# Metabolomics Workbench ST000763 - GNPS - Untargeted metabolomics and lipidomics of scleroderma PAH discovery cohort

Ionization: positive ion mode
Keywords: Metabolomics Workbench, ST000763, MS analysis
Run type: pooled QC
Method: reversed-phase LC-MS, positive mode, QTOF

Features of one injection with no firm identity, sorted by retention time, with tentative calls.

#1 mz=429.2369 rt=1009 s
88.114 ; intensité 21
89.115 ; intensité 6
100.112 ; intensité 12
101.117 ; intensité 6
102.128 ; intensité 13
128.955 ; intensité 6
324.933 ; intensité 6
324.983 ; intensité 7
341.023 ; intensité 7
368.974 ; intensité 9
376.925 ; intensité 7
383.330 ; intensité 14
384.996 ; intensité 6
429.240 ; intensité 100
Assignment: Low-mass fragments fit 102.128 C6H16N+, 100.112 C6H14N+. Formula: undetermined. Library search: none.

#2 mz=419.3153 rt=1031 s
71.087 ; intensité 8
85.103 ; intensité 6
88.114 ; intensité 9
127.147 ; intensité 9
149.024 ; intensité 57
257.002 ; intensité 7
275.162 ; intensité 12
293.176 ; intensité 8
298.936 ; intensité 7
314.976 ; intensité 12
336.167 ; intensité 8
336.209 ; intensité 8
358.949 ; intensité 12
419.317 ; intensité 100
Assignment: Likely formula C26H42O4 ([M+H]+, ion C26H43O4+).

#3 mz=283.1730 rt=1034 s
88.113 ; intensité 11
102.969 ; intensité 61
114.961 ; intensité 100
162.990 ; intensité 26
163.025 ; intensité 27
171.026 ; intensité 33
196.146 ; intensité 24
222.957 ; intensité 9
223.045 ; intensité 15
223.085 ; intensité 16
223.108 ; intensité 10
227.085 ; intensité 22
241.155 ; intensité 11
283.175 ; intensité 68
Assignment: Low-mass fragments fit 88.113 C5H14N+. Formula: undetermined. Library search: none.

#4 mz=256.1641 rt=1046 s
84.082 ; intensité 13 = C5H10N+ (C7H12N2O3 lost)
85.041 ; intensité 12
89.061 ; intensité 7
105.034 ; intensité 25 = C7H5O+ (C5H17N3O2 lost)
113.951 ; intensité 15
127.087 ; intensité 39 = C6H11N2O+ (C6H11NO2 lost)
133.086 ; intensité 6
154.978 ; intensité 32
163.075 ; intensité 66 = C10H11O2+ (C2H11N3O lost)
195.954 ; intensité 13
197.090 ; intensité 8
214.156 ; intensité 24 = C10H20N3O2+ (C2H2O lost)
239.140 ; intensité 100 = C12H19N2O3+ (NH3 lost)
256.165 ; intensité 84 = C12H22N3O3+ precursor
Assignment: Best ion formula, uncertain: C12H22N3O3+. Estimated probability 0.87.

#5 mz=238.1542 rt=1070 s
84.082 ; intensité 18 = C5H10N+ (C7H10N2O2 lost)
88.113 ; intensité 32 = C5H14N+ (C7H6N2O2 lost)
112.051 ; intensité 6 = C4H6N3O+ (C8H14O lost)
136.922 ; intensité 6
137.036 ; intensité 6
137.073 ; intensité 5
154.060 ; intensité 6
154.097 ; intensité 9 = C7H12N3O+ (C5H8O lost)
155.085 ; intensité 6
179.082 ; intensité 5 = C9H11N2O2+ (C3H9N lost)
196.109 ; intensité 15 = C9H14N3O2+ (C3H6 lost)
196.144 ; intensité 24 = C10H18N3O+ (C2H2O lost)
221.152 ; intensité 12 = C12H19N3O+•
238.155 ; intensité 100 = C12H20N3O2+ precursor
Assignment: Best ion formula, uncertain: C12H20N3O2+. This ion alone may not settle the call. Estimated probability 0.74.

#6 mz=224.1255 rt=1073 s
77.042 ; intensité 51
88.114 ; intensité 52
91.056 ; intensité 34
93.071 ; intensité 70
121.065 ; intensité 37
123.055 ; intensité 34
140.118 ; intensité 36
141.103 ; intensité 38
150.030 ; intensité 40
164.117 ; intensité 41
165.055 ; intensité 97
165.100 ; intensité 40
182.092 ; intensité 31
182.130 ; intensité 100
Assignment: Formula: undetermined. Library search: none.

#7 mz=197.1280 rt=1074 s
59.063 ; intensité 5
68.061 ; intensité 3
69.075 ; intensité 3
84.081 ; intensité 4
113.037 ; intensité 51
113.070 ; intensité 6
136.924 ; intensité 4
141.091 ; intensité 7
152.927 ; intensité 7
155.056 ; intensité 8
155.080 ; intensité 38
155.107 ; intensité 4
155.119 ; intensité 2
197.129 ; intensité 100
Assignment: Best ion formula, uncertain: C10H17N2O2+. A better scan would help confirm this.

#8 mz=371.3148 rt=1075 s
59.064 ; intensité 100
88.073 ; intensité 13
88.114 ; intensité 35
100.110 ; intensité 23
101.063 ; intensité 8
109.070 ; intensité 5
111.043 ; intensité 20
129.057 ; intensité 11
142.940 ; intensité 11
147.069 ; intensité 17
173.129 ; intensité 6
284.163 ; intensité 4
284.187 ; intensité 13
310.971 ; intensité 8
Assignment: Ion formula C22H43O4+; adduct and structure open. A better scan would help confirm this.

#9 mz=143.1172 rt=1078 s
59.063 ; intensité 54
60.047 ; intensité 6
82.999 ; intensité 2
84.083 ; intensité 35
101.037 ; intensité 3
101.109 ; intensité 71 = C5H13N2+ (C2H2O lost)
102.092 ; intensité 17 = C5H12NO+ (C2H3N lost)
143.119 ; intensité 100 = C7H15N2O+ precursor
Assignment: Likely formula C7H14N2O ([M+H]+, ion C7H15N2O+). Estimated probability 0.83.

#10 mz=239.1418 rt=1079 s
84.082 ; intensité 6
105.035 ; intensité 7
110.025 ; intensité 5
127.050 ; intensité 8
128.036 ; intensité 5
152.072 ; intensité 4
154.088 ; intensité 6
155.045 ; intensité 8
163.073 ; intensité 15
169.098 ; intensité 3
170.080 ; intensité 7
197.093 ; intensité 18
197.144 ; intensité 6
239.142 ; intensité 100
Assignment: Low-mass fragments fit 152.072 C8H10NO2+. Formula: undetermined. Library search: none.

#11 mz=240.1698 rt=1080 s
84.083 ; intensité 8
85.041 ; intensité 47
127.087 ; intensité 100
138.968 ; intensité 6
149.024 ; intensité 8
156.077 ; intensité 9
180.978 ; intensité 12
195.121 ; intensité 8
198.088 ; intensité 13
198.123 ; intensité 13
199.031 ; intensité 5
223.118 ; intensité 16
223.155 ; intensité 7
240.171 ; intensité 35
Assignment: Losses from the precursor: C3H6 to 198.123. Low-mass fragments fit 156.077 C6H10N3O2+. Ranked ion formulas (unconfirmed): C12H22N3O2+, score 0.20. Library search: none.

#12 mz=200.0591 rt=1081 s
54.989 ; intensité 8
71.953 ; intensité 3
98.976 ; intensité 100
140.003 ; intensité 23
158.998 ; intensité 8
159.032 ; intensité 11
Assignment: Likely calcium adduct ion: CaC7H14NO3+. Estimated probability 0.58.

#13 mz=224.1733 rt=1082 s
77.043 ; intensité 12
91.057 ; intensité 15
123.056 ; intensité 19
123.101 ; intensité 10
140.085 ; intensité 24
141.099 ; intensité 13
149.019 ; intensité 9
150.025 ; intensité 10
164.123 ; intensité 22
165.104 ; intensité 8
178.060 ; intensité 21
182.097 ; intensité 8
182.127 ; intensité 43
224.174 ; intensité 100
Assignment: Losses from the precursor: C3H6 to 182.127. Formula: undetermined. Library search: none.

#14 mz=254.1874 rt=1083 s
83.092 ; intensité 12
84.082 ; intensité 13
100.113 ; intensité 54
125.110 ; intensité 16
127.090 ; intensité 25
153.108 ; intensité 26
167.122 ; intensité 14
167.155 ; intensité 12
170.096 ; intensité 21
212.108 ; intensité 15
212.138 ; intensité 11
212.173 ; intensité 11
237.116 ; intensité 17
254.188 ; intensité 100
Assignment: Low-mass fragments fit 167.155 C10H19N2+, 100.113 C6H14N+, 84.082 C5H10N+. Formula: undetermined. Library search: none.

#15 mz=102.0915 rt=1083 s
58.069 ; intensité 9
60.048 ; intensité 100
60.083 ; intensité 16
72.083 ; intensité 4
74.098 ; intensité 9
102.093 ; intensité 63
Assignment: Best ion formula, uncertain: C5H12NO+.

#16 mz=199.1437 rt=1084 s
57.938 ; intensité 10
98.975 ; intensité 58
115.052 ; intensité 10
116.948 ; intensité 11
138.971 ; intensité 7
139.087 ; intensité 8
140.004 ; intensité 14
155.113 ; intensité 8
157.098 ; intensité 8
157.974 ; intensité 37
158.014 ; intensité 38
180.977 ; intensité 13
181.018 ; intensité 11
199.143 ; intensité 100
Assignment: Losses from the precursor: C3H6 to 157.098. Low-mass fragments fit 139.087 C7H11N2O+. Formula: undetermined. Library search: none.

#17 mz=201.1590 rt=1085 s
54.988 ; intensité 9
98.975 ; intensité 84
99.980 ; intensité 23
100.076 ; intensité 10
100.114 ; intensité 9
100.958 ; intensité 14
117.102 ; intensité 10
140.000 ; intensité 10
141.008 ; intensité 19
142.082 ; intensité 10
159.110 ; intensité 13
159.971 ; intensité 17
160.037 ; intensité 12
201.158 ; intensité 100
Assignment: Low-mass fragments fit 117.102 C5H13N2O+. Formula: undetermined. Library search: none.

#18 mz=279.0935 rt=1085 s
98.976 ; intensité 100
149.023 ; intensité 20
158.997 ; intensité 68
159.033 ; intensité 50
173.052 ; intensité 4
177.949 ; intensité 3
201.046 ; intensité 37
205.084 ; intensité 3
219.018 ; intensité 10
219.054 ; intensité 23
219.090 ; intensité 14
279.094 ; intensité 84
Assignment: Ion formula C18H16OP+; adduct and structure open. Much of the strong signal is not assigned to this ion.

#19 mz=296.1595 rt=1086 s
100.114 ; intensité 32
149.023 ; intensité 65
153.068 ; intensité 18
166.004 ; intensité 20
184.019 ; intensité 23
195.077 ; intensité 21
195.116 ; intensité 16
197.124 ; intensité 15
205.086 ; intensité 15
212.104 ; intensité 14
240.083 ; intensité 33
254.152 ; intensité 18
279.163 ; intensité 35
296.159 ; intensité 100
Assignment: Best ion formula, uncertain: C14H22N3O4+. The call may need more than this one scan.

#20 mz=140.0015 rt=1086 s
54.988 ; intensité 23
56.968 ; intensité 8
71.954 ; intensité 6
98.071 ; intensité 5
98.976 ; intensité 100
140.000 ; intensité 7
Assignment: Likely inorganic or metal-containing ion. Estimated probability 0.80.

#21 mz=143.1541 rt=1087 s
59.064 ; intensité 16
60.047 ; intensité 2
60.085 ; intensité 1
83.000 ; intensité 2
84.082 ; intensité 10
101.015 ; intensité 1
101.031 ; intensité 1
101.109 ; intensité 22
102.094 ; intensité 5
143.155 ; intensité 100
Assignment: Best ion formula, uncertain: C8H19N2+. The call may need more than this one scan.

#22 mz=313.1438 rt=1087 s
65.044 ; intensité 5
91.056 ; intensité 69
149.023 ; intensité 100 = C8H5O3+ (C11H16O lost)
205.086 ; intensité 23 = C12H13O3+ (C7H8O lost)
253.049 ; intensité 4
313.143 ; intensité 47 = C19H21O4+ precursor
Assignment: [M+H]+ of C19H20O4; probably Benzyl butyl phthalate, CCCCOC(=O)c1ccccc1C(=O)OCc1ccccc1 or a near isomer. A better scan would help confirm this. Estimated probability 0.80.
Possible structures for C19H20O4 [M+H]+ (probability): Benzyl butyl phthalate, CCCCOC(=O)c1ccccc1C(=O)OCc1ccccc1 (0.80); not listed (0.20)

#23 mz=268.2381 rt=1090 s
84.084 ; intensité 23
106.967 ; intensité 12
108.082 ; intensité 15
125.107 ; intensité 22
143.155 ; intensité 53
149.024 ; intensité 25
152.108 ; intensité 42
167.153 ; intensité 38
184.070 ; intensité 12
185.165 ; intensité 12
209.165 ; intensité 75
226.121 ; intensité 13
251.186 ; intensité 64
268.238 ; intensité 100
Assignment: Losses from the precursor: C3H9N to 209.165. Low-mass fragments fit 143.155 C8H19N2+, 108.082 C7H10N+. Formula: undetermined. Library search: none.

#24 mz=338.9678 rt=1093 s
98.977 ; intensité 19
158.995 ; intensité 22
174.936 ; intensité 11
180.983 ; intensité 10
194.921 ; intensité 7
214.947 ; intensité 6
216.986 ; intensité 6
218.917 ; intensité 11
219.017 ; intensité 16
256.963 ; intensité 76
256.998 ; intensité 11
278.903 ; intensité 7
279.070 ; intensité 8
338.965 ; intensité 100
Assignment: Likely inorganic or metal-containing ion. A better scan would help confirm this. Estimated probability 0.78.

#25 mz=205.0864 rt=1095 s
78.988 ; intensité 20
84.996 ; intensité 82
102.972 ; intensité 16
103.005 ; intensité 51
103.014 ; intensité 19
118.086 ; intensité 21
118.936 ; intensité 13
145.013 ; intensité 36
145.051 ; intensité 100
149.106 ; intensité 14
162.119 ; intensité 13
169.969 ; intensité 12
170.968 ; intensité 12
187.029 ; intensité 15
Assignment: Likely calcium adduct ion: CaC6H17N2O3+. A better scan would help confirm this. Estimated probability 0.69.

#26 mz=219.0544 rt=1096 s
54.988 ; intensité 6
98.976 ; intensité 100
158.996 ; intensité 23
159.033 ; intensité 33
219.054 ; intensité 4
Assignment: Likely metal adduct ion. Estimated probability 0.60.

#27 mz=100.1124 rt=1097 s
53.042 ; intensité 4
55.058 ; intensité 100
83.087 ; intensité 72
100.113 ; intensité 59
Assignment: Ion formula C6H14N+; adduct and structure open.

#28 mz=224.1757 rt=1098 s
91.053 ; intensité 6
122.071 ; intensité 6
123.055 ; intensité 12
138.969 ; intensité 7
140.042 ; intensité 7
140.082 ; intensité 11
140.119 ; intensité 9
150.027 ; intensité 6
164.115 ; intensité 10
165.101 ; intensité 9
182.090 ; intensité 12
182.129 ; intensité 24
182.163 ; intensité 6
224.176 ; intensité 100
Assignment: Losses from the precursor: C3H6 to 182.129. Formula: undetermined. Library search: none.

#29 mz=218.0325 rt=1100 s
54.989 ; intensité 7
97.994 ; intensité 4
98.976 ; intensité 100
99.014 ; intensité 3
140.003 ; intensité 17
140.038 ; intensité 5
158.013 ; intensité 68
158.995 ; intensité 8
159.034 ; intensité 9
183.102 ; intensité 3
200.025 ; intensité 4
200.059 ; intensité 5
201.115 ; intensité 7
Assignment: Likely calcium adduct ion: CaC6H12NO5+. Estimated probability 0.62.
